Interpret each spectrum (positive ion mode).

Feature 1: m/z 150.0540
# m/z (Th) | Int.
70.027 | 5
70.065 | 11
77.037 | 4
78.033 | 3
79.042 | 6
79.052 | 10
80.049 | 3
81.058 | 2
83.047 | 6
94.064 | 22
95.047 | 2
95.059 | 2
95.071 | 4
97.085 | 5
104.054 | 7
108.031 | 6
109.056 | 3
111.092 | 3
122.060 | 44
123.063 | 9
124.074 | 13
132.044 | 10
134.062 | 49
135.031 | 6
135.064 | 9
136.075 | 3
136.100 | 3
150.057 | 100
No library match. Formula: undetermined. Neutral losses: H2O to 132.044, CO to 122.060. Low-mass fragments fit 70.065 C4H8N+, 70.027 C3H4NO+. Possible markers: 70.065 (proline immonium). tR 0.4 min.

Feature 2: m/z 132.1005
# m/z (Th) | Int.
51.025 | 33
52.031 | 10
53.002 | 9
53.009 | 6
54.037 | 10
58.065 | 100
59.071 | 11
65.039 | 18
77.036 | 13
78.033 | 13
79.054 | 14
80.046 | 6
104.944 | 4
C6H14NO2+; most likely C6H13NO2 as [M+H]+. No structure assigned. Confidence 0.84. tR 0.3 min.
Chance of each structure for C6H13NO2 [M+H]+: Alanine betaine, CC(C(=O)[O-])[N+](C)(C)C, p=10% | not listed, p=90%
Peaks: m/z 53.002 C3HO+ | m/z 58.065 C3H8N+ | m/z 65.039 C5H5+ | m/z 79.054 C6H7+

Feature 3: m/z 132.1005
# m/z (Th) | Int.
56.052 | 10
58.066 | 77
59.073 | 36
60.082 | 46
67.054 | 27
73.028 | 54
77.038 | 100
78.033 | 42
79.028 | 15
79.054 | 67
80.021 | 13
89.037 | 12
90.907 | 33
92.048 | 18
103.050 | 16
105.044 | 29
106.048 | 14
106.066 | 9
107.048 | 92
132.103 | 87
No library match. Formula: undetermined. Neutral losses: C3H9N to 73.028. Low-mass fragments fit 73.028 C3H5O2+, 58.066 C3H8N+. tR 0.3 min.

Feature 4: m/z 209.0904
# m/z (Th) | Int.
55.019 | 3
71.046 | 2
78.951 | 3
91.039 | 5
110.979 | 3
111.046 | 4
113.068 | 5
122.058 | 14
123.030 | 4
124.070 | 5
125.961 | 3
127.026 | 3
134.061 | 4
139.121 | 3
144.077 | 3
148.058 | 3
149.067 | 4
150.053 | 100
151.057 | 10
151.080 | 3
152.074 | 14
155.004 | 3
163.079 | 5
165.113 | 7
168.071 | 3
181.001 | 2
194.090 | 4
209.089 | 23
Ion formula C10H13N2O3+; adduct and structure open. A better scan would help confirm this. Confidence 0.98. tR 0.4 min.
Peaks: m/z 91.039 C3H7O3+ | m/z 150.053 C8H8NO2+

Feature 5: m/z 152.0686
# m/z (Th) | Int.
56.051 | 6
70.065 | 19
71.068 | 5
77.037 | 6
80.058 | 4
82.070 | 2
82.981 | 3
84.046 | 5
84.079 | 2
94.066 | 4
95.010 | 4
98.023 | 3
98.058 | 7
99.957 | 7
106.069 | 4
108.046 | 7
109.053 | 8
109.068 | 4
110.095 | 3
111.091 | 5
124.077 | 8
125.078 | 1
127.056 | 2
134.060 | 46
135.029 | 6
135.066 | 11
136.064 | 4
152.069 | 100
Best ion formula, uncertain: C8H10NO2+. Confidence 0.74. tR 0.4 min.
Peaks: m/z 70.065 C4H8N+ | m/z 77.037 C6H5+ | m/z 84.046 C4H6NO+ | m/z 94.066 C6H8N+ | m/z 98.023 C4H4NO2+ | m/z 124.077 C7H10NO+ | m/z 134.060 C8H8NO+ | m/z 152.069 precursor

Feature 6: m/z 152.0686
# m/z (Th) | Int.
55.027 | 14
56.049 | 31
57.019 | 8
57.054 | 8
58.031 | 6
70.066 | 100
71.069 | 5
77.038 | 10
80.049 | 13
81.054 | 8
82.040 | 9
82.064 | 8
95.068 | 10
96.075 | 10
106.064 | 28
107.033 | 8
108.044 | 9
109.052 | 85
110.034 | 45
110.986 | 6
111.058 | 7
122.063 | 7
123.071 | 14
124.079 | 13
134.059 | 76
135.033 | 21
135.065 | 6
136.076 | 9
Best ion formula, uncertain: C6H11NNaO2+. tR 0.4 min.

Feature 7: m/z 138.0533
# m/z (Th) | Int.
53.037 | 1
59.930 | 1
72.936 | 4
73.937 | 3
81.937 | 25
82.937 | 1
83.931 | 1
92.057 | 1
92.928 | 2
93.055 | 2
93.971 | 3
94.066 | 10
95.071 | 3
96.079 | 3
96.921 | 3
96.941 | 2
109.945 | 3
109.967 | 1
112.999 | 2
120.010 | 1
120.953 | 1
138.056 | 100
Ion formula C7H8NO2+; adduct and structure open. A better scan would help confirm this. tR 0.1 min.

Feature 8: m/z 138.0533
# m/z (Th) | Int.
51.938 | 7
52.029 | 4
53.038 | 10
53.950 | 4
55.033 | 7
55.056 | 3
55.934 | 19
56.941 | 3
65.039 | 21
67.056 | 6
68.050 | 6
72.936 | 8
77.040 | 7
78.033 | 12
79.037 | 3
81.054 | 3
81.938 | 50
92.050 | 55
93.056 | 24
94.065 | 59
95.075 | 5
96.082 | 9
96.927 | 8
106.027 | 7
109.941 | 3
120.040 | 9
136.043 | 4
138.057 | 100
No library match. Formula: undetermined. Neutral losses: CH4O to 106.027, C2H4O2 to 78.033. Low-mass fragments fit 94.065 C6H8N+, 68.050 C4H6N+, 65.039 C5H5+. tR 0.2 min.

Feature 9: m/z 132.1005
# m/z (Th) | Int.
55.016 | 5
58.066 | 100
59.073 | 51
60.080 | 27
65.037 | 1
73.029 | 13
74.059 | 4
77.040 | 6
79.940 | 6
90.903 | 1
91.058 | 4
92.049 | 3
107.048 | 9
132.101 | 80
C6H14NO2+; most likely C6H13NO2 as [M+H]+. No structure assigned. Confidence 0.90. tR 0.3 min.
Chance of each structure for C6H13NO2 [M+H]+: Beta-alanine betaine, C[N+](C)(C)CCC(=O)[O-], p=56% | not listed, p=44%
Peaks: m/z 58.066 C3H8N+ | m/z 60.080 C3H10N+ | m/z 73.029 C3H5O2+ | m/z 132.101 precursor

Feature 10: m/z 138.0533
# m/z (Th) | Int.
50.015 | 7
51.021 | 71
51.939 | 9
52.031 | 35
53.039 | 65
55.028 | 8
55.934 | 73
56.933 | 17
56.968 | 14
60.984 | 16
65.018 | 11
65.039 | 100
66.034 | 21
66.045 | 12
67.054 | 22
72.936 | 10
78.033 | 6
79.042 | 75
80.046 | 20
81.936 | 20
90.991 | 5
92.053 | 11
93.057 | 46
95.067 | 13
Tentatively Trigonelline, C[n+]1cccc(C(=O)[O-])c1 (C7H8NO2, [M]+). A better scan would help confirm this. Confidence 0.54. tR 0.2 min.
Chance of each structure: Trigonelline, C[n+]1cccc(C(=O)[O-])c1 as [M]+, p=54% | Homarine, C[n+]1ccccc1C(=O)[O-] as [M+H]+, p=7% | not listed, p=39%
Peaks: m/z 51.021 C4H3+ | m/z 53.039 C4H5+ | m/z 65.039 C5H5+ | m/z 66.034 C4H4N+ | m/z 67.054 C5H7+ | m/z 78.033 C5H4N+

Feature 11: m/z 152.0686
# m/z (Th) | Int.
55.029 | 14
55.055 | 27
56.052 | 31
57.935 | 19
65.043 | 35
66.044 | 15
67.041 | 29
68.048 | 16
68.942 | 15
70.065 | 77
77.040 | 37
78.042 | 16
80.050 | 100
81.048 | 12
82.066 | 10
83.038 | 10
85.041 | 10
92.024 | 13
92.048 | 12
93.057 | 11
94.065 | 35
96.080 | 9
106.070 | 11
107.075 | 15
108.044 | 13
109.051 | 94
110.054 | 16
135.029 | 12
Best ion formula, uncertain: C8H10NO2+. Confidence 0.53. tR 0.4 min.
Peaks: m/z 55.055 C4H7+ | m/z 68.048 C4H6N+ | m/z 70.065 C4H8N+ | m/z 77.040 C6H5+ | m/z 80.050 C5H6N+ | m/z 82.066 C5H8N+ | m/z 92.048 C6H6N+ | m/z 94.065 C6H8N+ | m/z 96.080 C6H10N+ | m/z 108.044 C6H6NO+

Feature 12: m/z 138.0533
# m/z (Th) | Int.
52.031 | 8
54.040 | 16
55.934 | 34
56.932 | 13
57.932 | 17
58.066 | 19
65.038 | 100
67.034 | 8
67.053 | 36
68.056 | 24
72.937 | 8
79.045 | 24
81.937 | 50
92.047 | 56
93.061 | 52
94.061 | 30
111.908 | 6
Ion formula C7H8NO2+; adduct and structure open. tR 0.3 min.

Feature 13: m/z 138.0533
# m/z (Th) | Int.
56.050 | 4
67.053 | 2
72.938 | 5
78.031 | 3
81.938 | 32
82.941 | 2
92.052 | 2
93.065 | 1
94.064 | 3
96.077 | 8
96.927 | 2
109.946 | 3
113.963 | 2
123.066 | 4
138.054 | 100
Ion formula C7H8NO2+; adduct and structure open. A better scan would help confirm this. tR 0.2 min.

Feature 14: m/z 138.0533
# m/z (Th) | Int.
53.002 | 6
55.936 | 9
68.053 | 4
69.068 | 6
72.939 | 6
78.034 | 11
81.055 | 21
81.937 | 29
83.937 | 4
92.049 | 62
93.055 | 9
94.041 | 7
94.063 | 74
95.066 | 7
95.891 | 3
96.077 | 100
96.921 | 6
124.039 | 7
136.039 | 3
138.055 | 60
Ion formula C7H8NO2+; adduct and structure open. A better scan would help confirm this. tR 0.3 min.

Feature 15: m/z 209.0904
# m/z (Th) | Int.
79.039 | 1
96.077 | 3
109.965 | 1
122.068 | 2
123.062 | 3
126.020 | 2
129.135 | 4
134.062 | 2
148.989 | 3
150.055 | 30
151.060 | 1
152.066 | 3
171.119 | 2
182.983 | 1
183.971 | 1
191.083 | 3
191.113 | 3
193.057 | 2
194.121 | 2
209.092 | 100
Best ion formula, uncertain: C10H13N2O3+. Confidence 0.65. tR 0.4 min.
Peaks: m/z 79.039 C2H7O3+ | m/z 126.020 C5H4NO3+ | m/z 150.055 C8H8NO2+ | m/z 191.083 C10H11N2O2+ | m/z 209.092 precursor

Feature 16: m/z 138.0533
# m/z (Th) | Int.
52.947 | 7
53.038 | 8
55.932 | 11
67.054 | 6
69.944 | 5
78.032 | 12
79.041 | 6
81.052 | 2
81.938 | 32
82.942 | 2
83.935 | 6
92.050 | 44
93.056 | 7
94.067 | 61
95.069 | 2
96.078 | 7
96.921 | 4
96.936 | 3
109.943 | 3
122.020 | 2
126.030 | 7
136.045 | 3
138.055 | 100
Ion formula C7H8NO2+; adduct and structure open. tR 0.3 min.

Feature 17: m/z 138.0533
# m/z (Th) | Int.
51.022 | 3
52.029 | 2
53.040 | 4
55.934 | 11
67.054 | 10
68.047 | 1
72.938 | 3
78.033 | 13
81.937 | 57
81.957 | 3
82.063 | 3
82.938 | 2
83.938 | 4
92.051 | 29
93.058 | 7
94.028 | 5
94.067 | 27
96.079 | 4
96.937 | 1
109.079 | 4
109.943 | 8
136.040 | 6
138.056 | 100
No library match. Formula: undetermined. Neutral losses: C2H4O2 to 78.033. Low-mass fragments fit 53.040 C4H5+. tR 0.1 min.

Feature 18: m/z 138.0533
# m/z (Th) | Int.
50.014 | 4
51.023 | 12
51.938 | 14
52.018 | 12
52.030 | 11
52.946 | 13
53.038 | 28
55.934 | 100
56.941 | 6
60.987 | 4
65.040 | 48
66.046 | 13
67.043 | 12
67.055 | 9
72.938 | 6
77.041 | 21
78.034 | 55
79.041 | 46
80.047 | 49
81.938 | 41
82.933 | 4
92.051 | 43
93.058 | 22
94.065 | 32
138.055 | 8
Ion formula C7H8NO2+; adduct and structure open. tR 0.3 min.

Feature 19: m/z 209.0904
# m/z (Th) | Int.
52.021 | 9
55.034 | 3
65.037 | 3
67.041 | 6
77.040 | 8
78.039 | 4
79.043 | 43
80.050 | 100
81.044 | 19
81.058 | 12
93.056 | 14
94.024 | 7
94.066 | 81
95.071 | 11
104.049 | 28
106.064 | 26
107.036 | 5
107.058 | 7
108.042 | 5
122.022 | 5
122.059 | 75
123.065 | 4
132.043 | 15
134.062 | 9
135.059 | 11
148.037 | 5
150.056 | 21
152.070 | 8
Best ion formula, uncertain: C10H13N2O3+. Confidence 0.60. tR 0.4 min.
Peaks: m/z 77.040 C6H5+ | m/z 80.050 C5H6N+ | m/z 81.044 C4H5N2+ | m/z 94.066 C6H8N+ | m/z 104.049 C7H6N+ | m/z 106.064 C7H8N+ | m/z 122.022 C6H4NO2+ | m/z 122.059 C7H8NO+ | m/z 132.043 C8H6NO+ | m/z 150.056 C8H8NO2+ | m/z 152.070 C8H10NO2+

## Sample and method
Organism or sample type: Antarctic bacteria
Mass spectrometer: Agilent QTOF
Preparation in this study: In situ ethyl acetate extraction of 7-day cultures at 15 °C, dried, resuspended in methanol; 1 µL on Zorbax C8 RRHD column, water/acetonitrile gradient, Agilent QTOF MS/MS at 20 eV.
Sample: medium: R2YE; treatment: sodium nitroprusside (SNP)
Project: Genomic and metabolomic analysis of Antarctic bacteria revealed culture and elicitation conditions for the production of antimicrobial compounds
